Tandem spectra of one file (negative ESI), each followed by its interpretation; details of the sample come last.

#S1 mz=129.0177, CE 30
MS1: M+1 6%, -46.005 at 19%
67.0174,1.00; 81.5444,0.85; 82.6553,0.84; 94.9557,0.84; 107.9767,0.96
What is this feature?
Best ion formula, uncertain: C5H5O4-. This scan alone may not settle the call. Much of the strong signal is not assigned to this ion. RT 5.3 min.

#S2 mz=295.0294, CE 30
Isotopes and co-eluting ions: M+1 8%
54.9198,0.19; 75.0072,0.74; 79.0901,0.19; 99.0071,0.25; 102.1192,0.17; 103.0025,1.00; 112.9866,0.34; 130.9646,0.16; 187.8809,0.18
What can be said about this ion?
C9H11O11-; most likely C9H12O11 as [M-H]-. No structure assigned. This scan alone may not settle the call. Estimated probability 0.76. RT 5.3 min.
Annotated peaks: 112.9866: C4HO4-; 103.0025: C3H3O4-; 99.0071: C4H3O3-; 75.0072: C2H3O3-

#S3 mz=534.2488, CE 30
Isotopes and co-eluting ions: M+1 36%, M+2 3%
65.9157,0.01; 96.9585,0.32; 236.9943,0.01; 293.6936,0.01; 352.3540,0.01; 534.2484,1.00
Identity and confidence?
[M+Na-2H]- of C26H43NO7S, probably Sulfoglycolithocholic acid, CC(CCC(=O)NCC(=O)O)C1CCC2C3CCC4CC(OS(=O)(=O)O)CCC4(C)C3CCC12C. Likely class: Steroids and steroid derivatives. This ion alone may not settle the call. Estimated probability 0.90. RT 5.3 min.
Annotated peaks: 534.2484: C26H41NNaO7S- (precursor); 96.9585: HO4S- hydrogen sulfate

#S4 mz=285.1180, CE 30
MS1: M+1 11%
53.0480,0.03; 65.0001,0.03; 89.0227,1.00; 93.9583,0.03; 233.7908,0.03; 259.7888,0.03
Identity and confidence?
Small ions: 89.0227 C3H5O3-. Possible markers: 89.0227 (lactate). Formula candidates: C10H21O9- (53% of fragment height). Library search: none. RT 5.4 min.

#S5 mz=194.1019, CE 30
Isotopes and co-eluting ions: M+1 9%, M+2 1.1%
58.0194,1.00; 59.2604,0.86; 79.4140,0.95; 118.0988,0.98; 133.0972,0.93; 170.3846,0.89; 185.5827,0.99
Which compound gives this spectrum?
Best ion formula, uncertain: C7H16NO5-. Much of the strong signal is not assigned to this ion. RT 5.4 min.

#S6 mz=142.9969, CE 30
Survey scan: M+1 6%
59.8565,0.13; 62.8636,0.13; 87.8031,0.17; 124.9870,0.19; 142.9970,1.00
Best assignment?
Best ion formula, uncertain: C5H3O5-. This scan alone may not settle the call. RT 5.4 min.

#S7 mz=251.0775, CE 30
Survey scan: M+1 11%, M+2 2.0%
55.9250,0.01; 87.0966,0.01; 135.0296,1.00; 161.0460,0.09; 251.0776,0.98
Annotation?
[M-H]- of C10H12N4O4; a weak lead is Deoxyinosine, O=c1[nH]cnc2c1ncn2C1CC(O)C(CO)O1 or something close to it. Estimated probability 0.61. RT 5.4 min.
Candidates for C10H12N4O4 [M-H]-, with the chance of each: Deoxyinosine, O=c1[nH]cnc2c1ncn2C1CC(O)C(CO)O1 (0.47); 1-[4-hydroxy-5-(hydroxymethyl)oxolan-2-yl]-7H-purin-6-one, O=c1c2[nH]cnc2ncn1C1CC(O)C(CO)O1 (0.11); O=c1[nH]cnc2c1ncn2C1OC(CO)CC1O (0.08); O=c1[nH]cnc2ncn(C3CC(O)C(CO)O3)c12 (0.04); O=c1[nH]cnc2c1ncn2C1COC(CO)C1O (0.04); something else (0.26)
Annotated peaks: 251.0776: C10H11N4O4- (precursor); 161.0460: C7H5N4O- (C3H6O3 lost); 135.0296: C5H3N4O-

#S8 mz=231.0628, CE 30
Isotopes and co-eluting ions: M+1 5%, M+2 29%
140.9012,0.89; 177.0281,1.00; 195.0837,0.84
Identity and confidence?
Ion formula C7H16ClO6-; adduct and structure open. This ion alone may not settle the call. RT 5.4 min.

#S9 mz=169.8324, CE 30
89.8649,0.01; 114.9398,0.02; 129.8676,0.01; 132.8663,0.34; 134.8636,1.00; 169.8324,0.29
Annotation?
Reads as inorganic or metal-containing ion. Estimated probability 0.65. RT 5.3 min.

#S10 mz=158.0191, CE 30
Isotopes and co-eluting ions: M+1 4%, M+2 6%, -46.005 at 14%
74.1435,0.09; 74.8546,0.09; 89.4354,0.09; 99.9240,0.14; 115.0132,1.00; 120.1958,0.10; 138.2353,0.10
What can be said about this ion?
Best ion formula, uncertain: C4H4N3O4-. This scan alone may not settle the call. Estimated probability 0.74. RT 5.2 min.
Annotated peaks: 115.0132: C3H3N2O3- (HNCO lost)

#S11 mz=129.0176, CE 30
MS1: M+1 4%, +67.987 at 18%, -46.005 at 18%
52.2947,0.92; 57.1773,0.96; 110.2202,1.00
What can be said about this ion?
Ion formula C5H5O4-; adduct and structure open. This scan alone may not settle the call. Much of the strong signal is not assigned to this ion. RT 5.2 min.

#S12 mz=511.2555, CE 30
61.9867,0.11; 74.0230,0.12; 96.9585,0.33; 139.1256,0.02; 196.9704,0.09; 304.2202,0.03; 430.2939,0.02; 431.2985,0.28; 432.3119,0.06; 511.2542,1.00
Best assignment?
Best ion formula, uncertain: C26H40NO7S-. What was isolated is the M+1 isotope of that ion. Estimated probability 0.54. RT 5.3 min.

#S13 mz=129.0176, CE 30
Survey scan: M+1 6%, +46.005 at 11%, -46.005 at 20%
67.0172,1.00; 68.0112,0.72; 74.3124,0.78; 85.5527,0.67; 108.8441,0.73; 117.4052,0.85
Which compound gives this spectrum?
Ion formula C5H5O4-; adduct and structure open. This scan alone may not settle the call. Much of the strong signal is not assigned to this ion. RT 5.4 min.

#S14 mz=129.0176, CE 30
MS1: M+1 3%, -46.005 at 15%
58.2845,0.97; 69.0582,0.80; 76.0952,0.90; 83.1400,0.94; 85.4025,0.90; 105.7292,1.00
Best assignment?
Ion formula C5H5O4-; adduct and structure open. This scan alone may not settle the call. Much of the strong signal is not assigned to this ion. RT 5.4 min.

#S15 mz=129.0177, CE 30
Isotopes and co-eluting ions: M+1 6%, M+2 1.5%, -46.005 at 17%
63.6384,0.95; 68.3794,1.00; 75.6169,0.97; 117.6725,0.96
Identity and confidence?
Best ion formula, uncertain: C5H5O4-. This scan alone may not settle the call. Much of the strong signal is not assigned to this ion. RT 5.2 min.

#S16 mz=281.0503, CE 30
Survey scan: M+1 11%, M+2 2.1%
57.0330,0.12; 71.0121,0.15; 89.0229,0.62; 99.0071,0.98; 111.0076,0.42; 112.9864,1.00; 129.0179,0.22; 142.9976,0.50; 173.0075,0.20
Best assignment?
Best ion formula, uncertain: C9H13O10-. Estimated probability 0.69. RT 5.4 min.
Candidates for C9H14O10 [M-H]-, with the chance of each: 2,3,5-trihydroxy-4-(2-hydroxypropanoyloxy)hexanedioic acid, CC(O)C(=O)OC(C(O)C(=O)O)C(O)C(O)C(=O)O (0.06); O=C(O)CC(O)(CC(=O)OC(O)C(O)CO)C(=O)O (0.04); O=C(O)C(C(=O)O)C1(O)OC(CO)C(O)C(O)C1O (in silico) (0.03); something else (0.87)
Annotated peaks: 173.0075: C6H5O6-; 142.9976: C5H3O5-; 129.0179: C5H5O4-; 112.9864: C4HO4-; 111.0076: C5H3O3-; 99.0071: C4H3O3-; 89.0229: C3H5O3-; 71.0121: C3H3O2-; 57.0330: C3H5O-

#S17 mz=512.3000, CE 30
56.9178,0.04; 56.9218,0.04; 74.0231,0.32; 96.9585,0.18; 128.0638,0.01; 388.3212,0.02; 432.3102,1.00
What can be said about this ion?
Small ions: 74.0231 C2H4NO2-. Possible markers: 74.0231 (glycinate). Formula candidates: C27H46NO6S- (81% of fragment height). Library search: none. The spectrum may be mixed. RT 5.3 min.

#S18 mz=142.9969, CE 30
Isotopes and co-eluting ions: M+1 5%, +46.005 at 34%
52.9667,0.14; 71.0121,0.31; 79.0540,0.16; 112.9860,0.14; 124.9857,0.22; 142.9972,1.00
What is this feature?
Best ion formula, uncertain: C5H3O5-. This scan alone may not settle the call. Estimated probability 0.88. RT 5.2 min.
Annotated peaks: 142.9972: C5H3O5- (precursor); 112.9860: C4HO4- (CH2O lost); 71.0121: C3H3O2- (C2O3 lost)

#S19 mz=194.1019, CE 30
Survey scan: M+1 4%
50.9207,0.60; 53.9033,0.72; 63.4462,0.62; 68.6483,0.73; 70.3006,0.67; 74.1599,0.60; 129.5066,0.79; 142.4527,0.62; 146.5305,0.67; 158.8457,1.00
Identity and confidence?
Best ion formula, uncertain: C7H16NO5-. Much of the strong signal is not assigned to this ion. RT 5.3 min.

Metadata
Acquired on: Thermo Q Exactive Plus Orbitrap
Study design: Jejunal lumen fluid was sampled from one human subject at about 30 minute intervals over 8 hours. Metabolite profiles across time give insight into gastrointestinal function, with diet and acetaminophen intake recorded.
Run type: pooled QC
Method: HILIC, negative mode
This injection: material: Jejunum
Project: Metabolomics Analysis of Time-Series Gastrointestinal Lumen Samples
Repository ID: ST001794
